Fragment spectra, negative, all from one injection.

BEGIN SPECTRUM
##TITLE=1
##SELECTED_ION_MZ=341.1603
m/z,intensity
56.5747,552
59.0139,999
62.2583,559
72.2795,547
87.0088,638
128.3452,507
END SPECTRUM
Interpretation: Composition C17H25O7-; not identified further. The spectrum may be mixed. Observed at 17.4 min. CE 30.

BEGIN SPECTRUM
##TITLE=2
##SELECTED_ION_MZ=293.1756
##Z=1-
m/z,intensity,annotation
85.8696,245,
104.8905,307,
128.1486,305,
129.0554,377,C6H9O3- (loss of C11H16O)
193.1606,999,C13H21O- (loss of C4H4O3)
205.9228,287,
226.1752,294,
236.1083,283,
247.9834,262,
249.1862,611,C16H25O2- (loss of CO2)
293.1773,639,C17H25O4- precursor
END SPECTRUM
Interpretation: Ion formula probably C17H25O4-. Observed at 17.4 min. CE 30.

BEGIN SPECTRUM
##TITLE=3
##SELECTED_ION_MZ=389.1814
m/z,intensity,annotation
59.0138,999,C2H3O2-
68.1782,25,
87.0090,33,
109.7104,28,
164.2199,30,
228.6348,32,
END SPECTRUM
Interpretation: Ion formula probably C18H29O9-. The spectrum may be mixed. Observed at 17.4 min. CE 30.

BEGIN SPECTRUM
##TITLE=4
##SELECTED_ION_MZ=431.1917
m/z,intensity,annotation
57.0345,273,C3H5O-
59.0138,999,C2H3O2-
83.0365,193,
84.9944,185,
87.0091,579,C3H3O3-
96.0151,218,
126.1672,182,
END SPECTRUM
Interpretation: Ion formula probably C20H31O10-. The spectrum may be mixed. Observed at 17.4 min. CE 30.

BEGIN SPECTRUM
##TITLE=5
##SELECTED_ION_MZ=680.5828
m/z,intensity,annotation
134.8655,44,
252.2337,105,C16H30NO-
506.5653,41,
584.3430,41,
590.4344,39,
590.5526,999,C38H72NO3- (loss of C3H6O3)
591.5546,122,
END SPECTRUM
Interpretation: Ion formula probably C41H78NO6-. Another ion of the same compound would help confirm this. Observed at 17.4 min. CE 30.

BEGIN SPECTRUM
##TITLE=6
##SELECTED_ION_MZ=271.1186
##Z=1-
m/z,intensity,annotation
59.0140,272,C2H3O2-
87.0090,326,C3H3O3- (loss of C10H16O3)
97.0663,259,C6H9O- (loss of C7H10O5)
105.0597,181,
183.1031,252,C10H15O3- (loss of C3H4O3)
271.1199,999,C13H19O6- precursor
END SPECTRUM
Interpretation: Ion formula probably C13H19O6-. Observed at 17.4 min. CE 30.

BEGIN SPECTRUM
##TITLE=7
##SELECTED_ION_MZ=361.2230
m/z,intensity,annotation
57.0345,198,C3H5O-
59.0138,999,C2H3O2-
59.0761,161,
150.9924,154,
END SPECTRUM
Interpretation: Ion formula probably C18H33O7-. The spectrum may be mixed. Observed at 17.4 min. CE 30.

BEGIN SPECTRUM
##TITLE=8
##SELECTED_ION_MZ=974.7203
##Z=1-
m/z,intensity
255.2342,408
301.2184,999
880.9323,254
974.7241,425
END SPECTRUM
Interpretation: C57H101NO9P-; most likely C57H102NO9P as [M-H]-. No structure assigned. Observed at 17.4 min. CE 30.
Candidates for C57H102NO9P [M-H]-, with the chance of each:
CCC=CCC=CCC=CCC=CCC=CCCCC(=O)OCC(COP(=O)(O)OCCNC(=O)CCCCCCC)OC(=O)CCCCCCCCCCCCCCCCCCCCCCC, p=0.16
CCC=CCC=CCC=CCC=CCC=CCCCC(=O)OCC(COP(=O)(O)OCCNC(=O)CCCCC)OC(=O)CCCCCCCCCCCCCCCCCCCCCCCCC, p=0.07
CCC=CCC=CCC=CCC=CCC=CCCCC(=O)OCC(COP(=O)(O)OCCNC(=O)CCCCCCCCC)OC(=O)CCCCCCCCCCCCCCCCCCCCC, p=0.06
CCC=CCC=CCC=CCC=CCC=CCCCC(=O)OCC(COP(=O)(O)OCCNC(=O)CCCCCCCCCCC)OC(=O)CCCCCCCCCCCCCCCCCCC, p=0.03
not listed, p=0.68

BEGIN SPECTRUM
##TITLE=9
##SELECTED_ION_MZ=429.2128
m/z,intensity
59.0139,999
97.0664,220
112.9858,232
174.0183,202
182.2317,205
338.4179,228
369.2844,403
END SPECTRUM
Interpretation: Ion formula probably C21H33O9-. A better scan would help confirm this. The spectrum may be mixed. Observed at 17.4 min. CE 30.

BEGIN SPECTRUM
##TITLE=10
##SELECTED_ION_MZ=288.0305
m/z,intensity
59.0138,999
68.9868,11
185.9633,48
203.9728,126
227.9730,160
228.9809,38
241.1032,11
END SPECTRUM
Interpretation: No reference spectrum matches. Tentative formulas, best first: C7H15NO7PS-, score 0.15. The spectrum may be mixed. Observed at 17.4 min. CE 30.

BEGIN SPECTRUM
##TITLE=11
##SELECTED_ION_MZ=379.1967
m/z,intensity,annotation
59.0140,999,C2H3O2-
65.4693,524,
101.7971,574,
113.0615,827,C6H9O2-
283.2648,727,
END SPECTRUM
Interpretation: Ion formula probably C17H31O9-. Observed at 17.4 min. CE 30.

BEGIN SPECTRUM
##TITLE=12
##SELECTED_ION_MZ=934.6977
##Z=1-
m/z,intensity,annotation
101.0246,426,C4H5O3-
113.0245,175,C5H5O3-
119.0352,196,C4H7O4-
119.8601,160,
121.0300,565,C7H5O2-
321.7560,194,
632.5991,999,C41H78NO3-
650.6143,455,
710.6745,180,C52H86-•
812.6626,899,C47H90NO9- (loss of C7H6O2)
921.0708,178,
END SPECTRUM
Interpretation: Ion formula probably C54H96NO11-. Observed at 17.4 min. CE 30.

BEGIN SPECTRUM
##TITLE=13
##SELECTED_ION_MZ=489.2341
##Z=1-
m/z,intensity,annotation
59.0139,999,C2H3O2-
61.9883,489,
87.0090,516,C3H3O3-
385.9504,353,
451.0856,294,
END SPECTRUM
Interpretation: Ion formula probably C23H37O11-. Another ion of the same compound would help confirm this. The spectrum may be mixed. Observed at 17.4 min. CE 30.

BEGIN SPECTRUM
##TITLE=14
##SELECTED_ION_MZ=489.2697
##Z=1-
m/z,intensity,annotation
57.8959,336,
59.0137,999,C2H3O2-
87.0086,564,C3H3O3-
105.1159,346,
168.0137,358,
411.7925,413,
END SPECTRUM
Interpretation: Ion formula probably C24H41O10-. A better scan would help confirm this. The spectrum may be mixed. Observed at 17.4 min. CE 30.

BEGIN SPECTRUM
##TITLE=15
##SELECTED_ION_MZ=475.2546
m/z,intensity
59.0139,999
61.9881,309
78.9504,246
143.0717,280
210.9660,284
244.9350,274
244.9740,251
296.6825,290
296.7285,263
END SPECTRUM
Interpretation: Ion formula probably C23H39O10-. A better scan would help confirm this. Much of the strong signal is not assigned to this ion. The spectrum may be mixed. Observed at 17.4 min. CE 30.

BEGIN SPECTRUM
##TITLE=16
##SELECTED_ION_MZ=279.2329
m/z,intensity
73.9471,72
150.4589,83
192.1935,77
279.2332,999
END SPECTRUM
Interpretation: Ion formula probably C18H31O2-. Another ion of the same compound would help confirm this. Observed at 17.4 min. CE 30.

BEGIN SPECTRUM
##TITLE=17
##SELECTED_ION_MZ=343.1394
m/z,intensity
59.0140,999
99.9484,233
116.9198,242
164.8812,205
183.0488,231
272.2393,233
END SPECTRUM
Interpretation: Composition C16H23O8-; not identified further. A better scan would help confirm this. The spectrum may be mixed. Observed at 17.4 min. CE 30.

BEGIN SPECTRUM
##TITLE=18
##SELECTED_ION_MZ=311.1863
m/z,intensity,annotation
63.0629,259,
186.0499,303,
223.2076,999,C15H27O- (loss of C2O4)
267.1972,695,C16H27O3- (loss of CO2)
END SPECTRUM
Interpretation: Ion formula probably C17H27O5-. The spectrum may be mixed. Observed at 17.4 min. CE 30.

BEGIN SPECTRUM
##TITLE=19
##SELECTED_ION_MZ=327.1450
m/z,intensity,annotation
51.6150,387,
59.0139,999,C2H3O2-
318.7036,377,
END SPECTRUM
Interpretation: Ion formula probably C16H23O7-. A better scan would help confirm this. The spectrum may be mixed. Observed at 17.4 min. CE 30.

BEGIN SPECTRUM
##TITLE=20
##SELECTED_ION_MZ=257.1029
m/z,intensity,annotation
53.9276,344,
57.0347,336,C3H5O-
59.0135,551,C2H3O2- (loss of C10H14O4)
70.0819,367,
87.0086,496,C3H3O3- (loss of C9H14O3)
88.8639,345,
153.0914,577,C9H13O2- (loss of C3H4O4)
155.0707,484,C8H11O3- (loss of C4H6O3)
185.8396,381,
257.1036,999,C12H17O6- precursor
END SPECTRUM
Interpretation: Ion formula probably C12H17O6-. The spectrum may be mixed. Observed at 17.4 min. CE 30.

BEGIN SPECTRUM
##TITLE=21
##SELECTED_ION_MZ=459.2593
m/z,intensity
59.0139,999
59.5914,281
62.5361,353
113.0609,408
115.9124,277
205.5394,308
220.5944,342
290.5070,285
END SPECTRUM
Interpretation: Ion formula probably C23H39O9-. Much of the strong signal is not assigned to this ion. The spectrum may be mixed. Observed at 17.4 min. CE 30.

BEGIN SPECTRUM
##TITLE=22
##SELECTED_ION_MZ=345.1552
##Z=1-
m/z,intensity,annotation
59.0138,999,C2H3O2-
62.4148,157,
87.0088,252,C3H3O3-
114.4126,156,
114.7229,185,
136.6067,171,
243.5652,168,
345.1558,595,C16H25O8- precursor
END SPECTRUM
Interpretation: Composition C16H25O8-; not identified further. A better scan would help confirm this. The spectrum may be mixed. Observed at 17.4 min. CE 30.

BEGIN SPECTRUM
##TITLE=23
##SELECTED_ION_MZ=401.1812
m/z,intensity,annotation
51.9434,196,
59.0138,999,C2H3O2-
112.9860,175,
END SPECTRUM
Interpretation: Ion formula probably C19H29O9-. The spectrum may be mixed. Observed at 17.4 min. CE 30.

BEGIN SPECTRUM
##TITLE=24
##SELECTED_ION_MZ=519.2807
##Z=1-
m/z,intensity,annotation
59.0139,999,C2H3O2-
80.3877,503,
80.9038,434,
113.0609,736,C6H9O2-
138.4208,459,
END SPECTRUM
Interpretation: Ion formula probably C25H43O11-. A better scan would help confirm this. The spectrum may be mixed. Observed at 17.4 min. CE 30.

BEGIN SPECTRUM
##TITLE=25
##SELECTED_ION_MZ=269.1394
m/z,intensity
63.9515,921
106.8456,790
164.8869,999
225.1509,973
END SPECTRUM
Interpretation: Ion formula probably C14H21O5-. A better scan would help confirm this. The spectrum may be mixed. Observed at 17.4 min. CE 30.

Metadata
Organism: Caenorhabditis elegans
Acquired on: Thermo Orbitrap ID-X Tribrid
Medium: NGM plates with OP50, 51 mM NaCl
Genotype: osm-8(dr170) mutant
Material: whole worms (day 1 adults)
Method: negative mode lipidomics, C18
Time: day 1 adult
Sample: sample source: C.Elegans tissue
Data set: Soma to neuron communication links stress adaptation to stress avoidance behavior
